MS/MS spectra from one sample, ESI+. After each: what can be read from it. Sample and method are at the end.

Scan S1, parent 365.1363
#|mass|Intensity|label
1|105.0332|99|
2|121.1024|87|C9H13+
3|125.0966|207|C8H13O+
4|139.1114|138|
5|171.0953|95|
6|189.1113|213|C9H17O4+
7|263.0791|108|
8|347.1865|80|
9|349.1617|91|
10|349.1996|167|
11|363.1298|75|
12|363.1761|117|
13|365.1368|1000|
ID: [M+Na]+ of C20H22O5; best candidate, uncertain: Di(propylene glycol) dibenzoate, CC(COCC(C)OC(=O)c1ccccc1)OC(=O)c1ccccc1. This scan alone may not settle the call. Estimated probability 0.61. Eluted at 3.6 min.
Structure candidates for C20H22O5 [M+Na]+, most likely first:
  Di(propylene glycol) dibenzoate, CC(COCC(C)OC(=O)c1ccccc1)OC(=O)c1ccccc1 0.61
  2-(2-benzoyloxypropoxy)propyl benzoate, CC(COC(=O)c1ccccc1)OCC(C)OC(=O)c1ccccc1 0.07
  not listed 0.32

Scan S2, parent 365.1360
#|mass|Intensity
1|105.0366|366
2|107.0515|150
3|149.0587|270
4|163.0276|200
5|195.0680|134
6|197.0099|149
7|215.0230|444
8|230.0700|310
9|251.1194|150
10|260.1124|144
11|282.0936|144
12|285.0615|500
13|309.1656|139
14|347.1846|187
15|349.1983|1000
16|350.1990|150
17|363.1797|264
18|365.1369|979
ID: Best ion formula, uncertain: C20H22NaO5+. This scan alone may not settle the call. Some main peaks are unassigned, so the spectrum may be mixed. Eluted at 3.8 min.

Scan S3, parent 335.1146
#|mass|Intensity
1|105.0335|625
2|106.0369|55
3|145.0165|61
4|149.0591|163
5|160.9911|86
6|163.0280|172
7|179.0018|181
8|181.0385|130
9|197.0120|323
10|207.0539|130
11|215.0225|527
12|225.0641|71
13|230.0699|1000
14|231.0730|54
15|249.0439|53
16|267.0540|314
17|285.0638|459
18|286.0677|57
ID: Likely metal adduct ion. Estimated probability 0.66. Eluted at 3.7 min.

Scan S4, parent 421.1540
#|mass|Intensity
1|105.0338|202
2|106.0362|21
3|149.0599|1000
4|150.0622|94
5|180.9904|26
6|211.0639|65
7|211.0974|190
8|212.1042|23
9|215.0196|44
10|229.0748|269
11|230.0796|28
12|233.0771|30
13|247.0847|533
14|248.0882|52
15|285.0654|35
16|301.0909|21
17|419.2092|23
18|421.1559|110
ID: Ranked ion formulas (unconfirmed): C19H25N4O5S+ 0.14. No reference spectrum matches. Eluted at 3.8 min.

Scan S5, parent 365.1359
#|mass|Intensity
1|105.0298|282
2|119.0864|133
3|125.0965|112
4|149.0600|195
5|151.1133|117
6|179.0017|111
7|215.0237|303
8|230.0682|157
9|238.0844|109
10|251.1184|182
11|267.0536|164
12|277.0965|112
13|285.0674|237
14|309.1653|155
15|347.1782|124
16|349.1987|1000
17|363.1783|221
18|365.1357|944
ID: Best ion formula, uncertain: C20H22NaO5+. This scan alone may not settle the call. Eluted at 3.8 min.

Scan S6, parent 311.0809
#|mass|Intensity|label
1|92.0495|212|C6H6N+ (piece *c1ccc(N)cc1)
2|105.0338|104|C7H5O+
3|108.0441|341|C6H6NO+
4|109.0473|41|
5|125.0586|55|
6|127.0500|51|C5H7N2O2+
7|149.0593|195|C9H9O2+
8|154.0605|118|C6H8N3O2+ (piece *Nc1cc(OC)nc(OC)n1)
9|155.0692|92|
10|156.0113|468|C6H6NO2S+ (piece *S(=O)(=O)c1ccc(N)cc1)
11|156.0767|1000|C6H10N3O2+ (piece *Nc1cc(OC)nc(OC)n1)
12|157.0799|67|
13|173.0581|80|
14|218.0240|96|C6H8N3O4S+ (piece *S(=O)(=O)Nc1cc(OC)nc(OC)n1)
15|230.0794|35|
16|245.1033|120|C12H13N4O2+
17|309.1670|40|
18|311.0817|189|C12H15N4O4S+ precursor
ID: Likely Sulfadimethoxine, COc1cc(NS(=O)(=O)c2ccc(N)cc2)nc(OC)n1 (C12H14N4O4S, [M+H]+). Estimated probability 0.78. Eluted at 3.9 min.
Structure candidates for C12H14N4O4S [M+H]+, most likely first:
  Sulfadimethoxine, COc1cc(NS(=O)(=O)c2ccc(N)cc2)nc(OC)n1 0.78
  sulphamoprine, COc1cc(OC)nc(NS(=O)(=O)c2ccc(N)cc2)n1 0.09
  Sulfadoxine, COc1ncnc(NS(=O)(=O)c2ccc(N)cc2)c1OC 0.05
  not listed 0.08

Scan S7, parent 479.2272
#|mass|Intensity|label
1|107.0490|1000|C7H7O+
2|108.0520|66|
3|121.0646|40|
4|131.0495|31|
5|133.0644|291|C9H9O+
6|134.0691|35|
7|145.0653|70|C10H9O+
8|147.0806|164|C10H11O+
9|149.0611|73|C9H9O2+
10|157.0651|27|
11|161.0958|78|C11H13O+
12|173.0590|54|C11H9O2+
13|187.1119|342|C13H15O+
14|188.1160|50|
15|199.0750|26|
16|269.1011|25|
17|281.1545|182|C19H21O2+
18|282.1584|49|
ID: Tentatively OCC1OC(OC(CCc2ccc(O)cc2)CC(O)CCc2ccc(O)cc2)C(O)C(O)C1O or a related isomer (C25H34O9, [M+H]+). Likely class: Diarylheptanoids. Estimated probability 0.51. Eluted at 3.6 min.
Structure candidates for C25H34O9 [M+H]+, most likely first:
  OCC1OC(OC(CCc2ccc(O)cc2)CC(O)CCc2ccc(O)cc2)C(O)C(O)C1O 0.32
  OCC1OC(OC(CCc2ccc(O)cc2)C(O)CCCc2ccc(O)cc2)C(O)C(O)C1O 0.04
  not listed 0.64

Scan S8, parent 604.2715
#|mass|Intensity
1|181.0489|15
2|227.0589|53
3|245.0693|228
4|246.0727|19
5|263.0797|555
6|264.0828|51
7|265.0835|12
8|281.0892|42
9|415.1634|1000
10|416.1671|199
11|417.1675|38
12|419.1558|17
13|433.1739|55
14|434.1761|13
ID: Best ion formula, uncertain: C30H39N5NaO7+. This ion alone may not settle the call. Estimated probability 0.73. Eluted at 3.5 min.

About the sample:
Sample origin: Homo sapiens
MS platform: maXis
Preparation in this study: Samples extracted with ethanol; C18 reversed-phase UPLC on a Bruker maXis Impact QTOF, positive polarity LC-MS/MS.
Run details: method: C18 RP-UPLC maXis Impact positive mode; clinical group: healthy late preterm infant; material: skin swab
MassIVE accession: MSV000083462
